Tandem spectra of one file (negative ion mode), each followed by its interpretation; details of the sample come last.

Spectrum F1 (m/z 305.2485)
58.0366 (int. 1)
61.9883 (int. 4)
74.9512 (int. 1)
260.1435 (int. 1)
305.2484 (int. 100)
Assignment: Tentative composition C20H33O2-. Energy setting: 27.5.

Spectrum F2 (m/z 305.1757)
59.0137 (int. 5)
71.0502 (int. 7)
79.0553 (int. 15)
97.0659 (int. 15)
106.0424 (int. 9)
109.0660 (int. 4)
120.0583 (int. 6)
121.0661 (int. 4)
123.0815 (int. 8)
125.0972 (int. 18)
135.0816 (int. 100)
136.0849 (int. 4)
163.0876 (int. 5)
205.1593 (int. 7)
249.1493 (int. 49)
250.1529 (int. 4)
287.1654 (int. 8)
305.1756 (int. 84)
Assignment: Main product ions: 249.1493 C15H21O3-, 135.0816 C9H11O-. A weak lead: FA 18:5;O2, C18H26O4, [M-H]-. Estimated probability 0.51. Energy setting: 27.5.

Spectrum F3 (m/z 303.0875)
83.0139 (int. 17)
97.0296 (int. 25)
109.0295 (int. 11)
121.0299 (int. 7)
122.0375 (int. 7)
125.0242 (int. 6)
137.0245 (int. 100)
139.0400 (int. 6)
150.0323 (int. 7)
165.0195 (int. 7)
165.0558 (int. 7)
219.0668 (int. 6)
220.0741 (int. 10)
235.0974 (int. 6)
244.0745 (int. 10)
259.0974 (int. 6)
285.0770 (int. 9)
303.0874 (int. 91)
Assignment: Peaks explained: 137.0245 C7H5O3-, 97.0296 C5H5O2-. Tentatively Symplocosidin, COc1cc(C2Oc3cc(O)cc(O)c3CC2O)ccc1O or a related isomer (C16H16O6, [M-H]-). Estimated probability 0.51. Energy setting: 27.5.
Structure candidates for C16H16O6 [M-H]-, most likely first: Symplocosidin, COc1cc(C2Oc3cc(O)cc(O)c3CC2O)ccc1O 0.22; 4'-O-Methylcatechin, COc1ccc(C2Oc3cc(O)cc(O)c3CC2O)cc1O 0.18; none of these 0.60

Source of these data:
Species named by the depositors: Zanthoxylum armatum
Acquired on: Q Exactive
Data set: Reference metabolome of Zanthoxylum armatum, several tissues, redundant spectra removed
